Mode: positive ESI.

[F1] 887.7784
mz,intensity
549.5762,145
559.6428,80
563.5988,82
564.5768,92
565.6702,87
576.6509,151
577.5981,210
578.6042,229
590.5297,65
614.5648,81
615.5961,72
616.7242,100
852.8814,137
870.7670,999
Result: Best ion formula, uncertain: C55H103N2O6+. Another ion of the same compound would help confirm this. RT 27.1 min.

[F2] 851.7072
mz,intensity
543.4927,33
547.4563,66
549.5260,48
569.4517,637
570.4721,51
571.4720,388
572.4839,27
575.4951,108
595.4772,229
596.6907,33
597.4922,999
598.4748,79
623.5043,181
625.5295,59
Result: Ion formula C53H96NaO6+; adduct and structure open. This scan alone may not settle the call. RT 27.1 min.

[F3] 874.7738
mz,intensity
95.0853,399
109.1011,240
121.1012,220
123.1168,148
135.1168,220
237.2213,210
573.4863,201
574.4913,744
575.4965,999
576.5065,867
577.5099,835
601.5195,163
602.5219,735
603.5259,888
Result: Best ion formula, uncertain: C55H102NO6+. What was isolated is the M+2 isotope of that ion. RT 27.1 min.

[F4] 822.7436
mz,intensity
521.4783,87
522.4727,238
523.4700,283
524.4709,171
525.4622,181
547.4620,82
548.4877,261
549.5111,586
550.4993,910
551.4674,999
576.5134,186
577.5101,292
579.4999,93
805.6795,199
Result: Best ion formula, uncertain: C51H98NO6+. What was isolated is the M+2 isotope of that ion. Confidence 0.58. RT 27.1 min.

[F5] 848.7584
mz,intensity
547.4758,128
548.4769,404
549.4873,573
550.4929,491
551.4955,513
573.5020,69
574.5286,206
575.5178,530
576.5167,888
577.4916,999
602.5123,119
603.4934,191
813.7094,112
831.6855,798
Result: Best ion formula, uncertain: C53H100NO6+. What was isolated is the M+2 isotope of that ion. RT 27.2 min.

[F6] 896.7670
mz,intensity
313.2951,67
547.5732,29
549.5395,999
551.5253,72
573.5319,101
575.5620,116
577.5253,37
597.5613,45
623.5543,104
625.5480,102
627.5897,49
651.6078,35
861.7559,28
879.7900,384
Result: Best ion formula, uncertain: C57H102NO6+. RT 27.2 min.
Peak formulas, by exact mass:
  549.5395 = C40H69+
  597.5613 = C41H73O2+
  627.5897 = C39H79O5+

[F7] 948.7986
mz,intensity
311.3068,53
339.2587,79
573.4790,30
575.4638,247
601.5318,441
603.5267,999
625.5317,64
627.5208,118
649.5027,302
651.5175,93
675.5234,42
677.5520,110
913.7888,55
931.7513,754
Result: Best ion formula, uncertain: C61H106NO6+. This scan alone may not settle the call. RT 27.2 min.

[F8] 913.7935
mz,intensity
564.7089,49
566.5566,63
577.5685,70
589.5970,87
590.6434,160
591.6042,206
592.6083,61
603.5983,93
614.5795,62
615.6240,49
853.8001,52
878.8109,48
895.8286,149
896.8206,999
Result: Ion formula C57H105N2O6+; adduct and structure open. Another ion of the same compound would help confirm this. RT 27.2 min.

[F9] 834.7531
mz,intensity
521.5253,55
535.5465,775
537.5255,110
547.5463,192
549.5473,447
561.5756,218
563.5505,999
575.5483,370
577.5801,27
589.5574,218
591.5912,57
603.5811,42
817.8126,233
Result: Ion formula C52H100NO6+; adduct and structure open. This scan alone may not settle the call. RT 27.2 min.

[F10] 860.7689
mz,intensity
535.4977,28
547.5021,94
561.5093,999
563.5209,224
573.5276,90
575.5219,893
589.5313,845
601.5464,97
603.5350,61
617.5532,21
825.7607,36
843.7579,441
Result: Ion formula C54H102NO6+; adduct and structure open. This scan alone may not settle the call. RT 27.2 min.

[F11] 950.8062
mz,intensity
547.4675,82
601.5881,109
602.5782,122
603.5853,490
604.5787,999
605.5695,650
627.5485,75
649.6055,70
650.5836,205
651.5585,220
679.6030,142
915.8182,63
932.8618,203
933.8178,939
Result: Best ion formula, uncertain: C61H106NO6+. What was isolated is the M+2 isotope of that ion. Confidence 0.79. RT 27.3 min.

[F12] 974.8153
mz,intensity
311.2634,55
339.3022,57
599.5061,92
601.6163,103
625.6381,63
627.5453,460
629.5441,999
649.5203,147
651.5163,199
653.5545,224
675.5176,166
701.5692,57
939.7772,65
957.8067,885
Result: Ion formula C63H108NO6+; adduct and structure open. RT 27.3 min.

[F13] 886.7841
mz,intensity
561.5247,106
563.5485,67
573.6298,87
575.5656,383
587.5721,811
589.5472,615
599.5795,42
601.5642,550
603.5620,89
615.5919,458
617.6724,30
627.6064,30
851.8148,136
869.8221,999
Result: Ion formula C56H104NO6+; adduct and structure open. This scan alone may not settle the call. RT 27.3 min.

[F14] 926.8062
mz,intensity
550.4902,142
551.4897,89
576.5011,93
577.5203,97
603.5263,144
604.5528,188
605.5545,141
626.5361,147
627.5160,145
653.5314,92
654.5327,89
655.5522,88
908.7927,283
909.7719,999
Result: Ion formula C59H106NO6+; adduct and structure open. What was isolated is the M+2 isotope of that ion. RT 27.4 min.

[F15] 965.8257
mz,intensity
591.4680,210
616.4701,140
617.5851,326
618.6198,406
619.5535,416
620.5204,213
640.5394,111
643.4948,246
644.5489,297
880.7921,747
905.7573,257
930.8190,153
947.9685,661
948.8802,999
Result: Ion formula C61H109N2O6+; adduct and structure open. Another ion of the same compound would help confirm this. RT 27.4 min.

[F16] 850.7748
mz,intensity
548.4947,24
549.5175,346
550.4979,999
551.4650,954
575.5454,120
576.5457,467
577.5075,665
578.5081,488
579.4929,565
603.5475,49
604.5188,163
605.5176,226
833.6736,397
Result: Best ion formula, uncertain: C53H102NO6+. What was isolated is the M+2 isotope of that ion. Confidence 0.86. RT 27.5 min.

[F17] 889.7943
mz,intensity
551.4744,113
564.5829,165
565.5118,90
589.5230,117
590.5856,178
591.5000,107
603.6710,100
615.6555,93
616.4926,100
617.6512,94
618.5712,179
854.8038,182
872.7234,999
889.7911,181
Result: Best ion formula, uncertain: C55H105N2O6+. Another ion of the same compound would help confirm this. Much of the strong signal is not assigned to this ion. RT 27.5 min.

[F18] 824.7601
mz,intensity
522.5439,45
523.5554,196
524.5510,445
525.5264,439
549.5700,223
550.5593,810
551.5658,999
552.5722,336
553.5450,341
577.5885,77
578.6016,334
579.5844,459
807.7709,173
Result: Ion formula C51H100NO6+; adduct and structure open. What was isolated is the M+2 isotope of that ion. Confidence 0.93. RT 27.5 min.

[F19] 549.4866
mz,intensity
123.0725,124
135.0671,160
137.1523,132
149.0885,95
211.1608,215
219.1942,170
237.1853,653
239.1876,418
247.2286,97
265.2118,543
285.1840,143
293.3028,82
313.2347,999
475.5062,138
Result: Ion formula C35H65O4+; adduct and structure open. This scan alone may not settle the call. RT 27.6 min.

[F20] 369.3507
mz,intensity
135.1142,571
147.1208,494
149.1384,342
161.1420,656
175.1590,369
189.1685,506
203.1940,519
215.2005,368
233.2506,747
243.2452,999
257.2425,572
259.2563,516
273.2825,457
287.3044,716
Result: Ion formula C27H45+; adduct and structure open. This scan alone may not settle the call. Much of the strong signal is not assigned to this ion. RT 27.7 min.

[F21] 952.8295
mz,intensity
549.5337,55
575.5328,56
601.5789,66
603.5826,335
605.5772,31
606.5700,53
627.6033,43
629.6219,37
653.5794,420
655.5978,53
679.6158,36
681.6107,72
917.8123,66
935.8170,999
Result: Best ion formula, uncertain: C61H110NO6+. RT 27.7 min.

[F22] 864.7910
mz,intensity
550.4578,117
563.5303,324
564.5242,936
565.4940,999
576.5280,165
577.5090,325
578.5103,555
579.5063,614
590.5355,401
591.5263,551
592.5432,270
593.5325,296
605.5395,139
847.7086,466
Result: Ion formula C54H104NO6+; adduct and structure open. What was isolated is the M+2 isotope of that ion. RT 27.8 min.

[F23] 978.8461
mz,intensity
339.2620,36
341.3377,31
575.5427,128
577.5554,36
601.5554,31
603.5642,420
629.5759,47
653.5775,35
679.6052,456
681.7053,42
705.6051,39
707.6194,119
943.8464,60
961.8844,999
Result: Ion formula C63H112NO6+; adduct and structure open. RT 27.8 min.

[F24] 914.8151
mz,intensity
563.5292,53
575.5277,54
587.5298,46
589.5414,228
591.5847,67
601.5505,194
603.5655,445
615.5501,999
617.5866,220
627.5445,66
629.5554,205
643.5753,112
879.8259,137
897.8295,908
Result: Ion formula C58H108NO6+; adduct and structure open. This scan alone may not settle the call. RT 27.8 min.

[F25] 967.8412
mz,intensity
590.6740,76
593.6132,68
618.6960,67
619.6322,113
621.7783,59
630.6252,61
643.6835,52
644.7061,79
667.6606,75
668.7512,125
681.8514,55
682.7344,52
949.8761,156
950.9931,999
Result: Ion formula C61H111N2O6+; adduct and structure open. Another ion of the same compound would help confirm this. Much of the strong signal is not assigned to this ion. RT 27.8 min.

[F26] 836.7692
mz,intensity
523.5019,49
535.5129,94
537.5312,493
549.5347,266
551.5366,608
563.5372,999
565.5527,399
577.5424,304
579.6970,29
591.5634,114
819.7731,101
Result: Best ion formula, uncertain: C52H102NO6+. RT 27.8 min.

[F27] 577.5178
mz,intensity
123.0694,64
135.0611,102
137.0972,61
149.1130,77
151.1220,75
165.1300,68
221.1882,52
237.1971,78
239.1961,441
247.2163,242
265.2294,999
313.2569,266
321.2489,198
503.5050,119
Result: Ion formula C37H69O4+; adduct and structure open. This scan alone may not settle the call. Much of the strong signal is not assigned to this ion. RT 28.0 min.

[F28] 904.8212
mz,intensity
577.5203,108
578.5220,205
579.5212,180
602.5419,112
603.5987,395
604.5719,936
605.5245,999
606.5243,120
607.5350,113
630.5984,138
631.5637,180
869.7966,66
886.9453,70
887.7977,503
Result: Ion formula C57H108NO6+; adduct and structure open. What was isolated is the M+2 isotope of that ion. RT 28.0 min.

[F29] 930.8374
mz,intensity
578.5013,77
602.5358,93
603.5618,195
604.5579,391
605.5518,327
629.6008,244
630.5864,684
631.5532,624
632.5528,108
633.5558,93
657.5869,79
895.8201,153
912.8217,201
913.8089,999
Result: Best ion formula, uncertain: C59H110NO6+. What was isolated is the M+2 isotope of that ion. RT 28.1 min.

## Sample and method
Sample origin: Homo sapiens
Instrument: LTQ Orbitrap Velos
This injection: material: cultured cells (lipid extract); strain: Huh7 cell line; treatment: mock infection; method: positive ion mode lipidomics, LC-MS/MS; time: 24 h post infection
Data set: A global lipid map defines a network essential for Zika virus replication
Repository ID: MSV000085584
